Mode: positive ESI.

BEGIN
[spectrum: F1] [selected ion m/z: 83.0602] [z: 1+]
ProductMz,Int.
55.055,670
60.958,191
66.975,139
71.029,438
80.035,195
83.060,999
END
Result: Ion C4H7N2+, likely [M+H]+ of C4H6N2; structure open. RT = 1083 s

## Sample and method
Source: Homo sapiens
Material: plasma
Method: LC-MS/MS positive, data-dependent MS2 setting IE0
Title: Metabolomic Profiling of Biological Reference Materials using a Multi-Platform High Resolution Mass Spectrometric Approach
Tags: Metabolomics, Biofluid
